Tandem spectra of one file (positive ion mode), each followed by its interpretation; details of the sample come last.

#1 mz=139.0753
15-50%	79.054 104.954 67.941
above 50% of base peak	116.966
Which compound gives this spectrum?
Ion formula probably C8H11O2+. Some main peaks are unassigned, so the spectrum may be mixed. The spectrum may be mixed. Retention 2.2 min. Energy setting: 30.

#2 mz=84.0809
below 15%	57.034 67.055 [C5H7+] 67.017 55.055 [C4H7+] 57.071 [C4H9+]
above 50% of base peak	84.081 [C5H10N+ (precursor)] 56.050 [C3H6N+]
What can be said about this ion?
Ion C5H10N+, likely [M+H]+ of C5H9N; structure open. (p = 0.70). Retention 2.1 min. Energy setting: 30.
Structure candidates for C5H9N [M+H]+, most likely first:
  Pentanenitrile, CCCCC#N (24%)
  2-methyl-3-methylideneazetidine, C=C1CNC1C (4%)
  something else (72%)

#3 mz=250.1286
below 15%	59.050 [C3H7O+] 60.045 [C2H6NO+] 168.065 [C8H10NO3+] 98.060 [C5H8NO+] 96.044 [C5H6NO+] 223.040 208.938 59.047 70.066
15-50%	98.984 144.066 [C6H10NO3+] 204.087 [C8H14NO5+] 186.076 [C8H12NO4+] 138.055 [C7H8NO2+]
above 50% of base peak	126.055 [C6H8NO2+] 84.044 [C4H6NO+]
Which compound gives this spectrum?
[M+H]+ of C10H19NO6; best candidate, uncertain: CCOC1OC(CO)C(O)C(O)C1NC(C)=O. Likely class: Organooxygen compounds. (p = 0.69). Retention 2.2 min. Energy setting: 30.
Structure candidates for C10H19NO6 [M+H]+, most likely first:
  CCOC1OC(CO)C(O)C(O)C1NC(C)=O (69%)
  something else (31%)

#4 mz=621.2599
below 15%	221.102 [C9H17O6+] 185.081 [C9H13O4+] 127.039 [C6H7O3+] 59.050 [C3H7O+] 67.919 113.060 [C6H9O2+] 117.054 [C5H9O3+] 127.075 [C7H11O2+] 99.044 103.039 81.034 145.050 117.091 69.034 155.070 173.081 144.074 87.044 111.044 101.060
15-50%	85.029 [C4H5O2+] 203.091 [C9H15O5+]
above 50% of base peak	143.070 [C7H11O3+] 97.028 [C5H5O2+]
What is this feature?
Ion C24H45O18+, likely [M+H]+ of C24H44O18; structure open. Likely class: Organooxygen compounds. (p = 0.81). Retention 2.1 min. Energy setting: 30.

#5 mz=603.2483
below 15%	127.039 [C6H7O3+] 185.080 [C9H13O4+] 113.059 [C6H9O2+] 59.050 [C3H7O+] 99.044 [C5H7O2+] 117.054 [C5H9O3+] 103.039 [C4H7O3+] 127.075 [C7H11O2+] 145.050 155.070 144.074 317.894 159.019 303.849 69.034 116.887
15-50%	85.029 [C4H5O2+] 203.091 [C9H15O5+] 221.102 [C9H17O6+]
above 50% of base peak	143.070 [C7H11O3+] 97.028 [C5H5O2+]
Which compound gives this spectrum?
Ion formula probably C24H43O17+. (p = 0.76). Retention 2.1 min. Energy setting: 30.

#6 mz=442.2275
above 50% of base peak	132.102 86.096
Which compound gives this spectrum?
Small ions: 132.102 C6H14NO2+, 86.096 C5H12N+. Formula candidates: C18H36NO11+, score 0.83. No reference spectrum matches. Retention 1.6 min. Energy setting: 30.

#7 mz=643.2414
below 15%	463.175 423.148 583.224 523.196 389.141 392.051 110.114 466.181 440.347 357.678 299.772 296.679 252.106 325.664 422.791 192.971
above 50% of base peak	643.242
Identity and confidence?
Ion formula probably C24H44NaO18+. Another ion of the same compound would help confirm this. Retention 2.0 min. Energy setting: 30.

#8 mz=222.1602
below 15%	178.123 [C11H16NO+] 58.066 [C3H8N+] 119.049 [C8H7O+] 149.024 135.044 89.060 138.055 163.039 152.090 73.029 208.037 52.988 176.070 205.133 125.949 88.080
above 50% of base peak	222.160 [C12H20N3O+ (precursor)] 151.087 [C8H11N2O+] 72.081 [C4H10N+]
Which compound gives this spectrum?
Ion C12H20N3O+, likely [M+H]+ of C12H19N3O; structure open. (p = 0.71). Retention 2.2 min. Energy setting: 30.

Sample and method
Acquired on: Thermo Scientific Q Exactive Plus
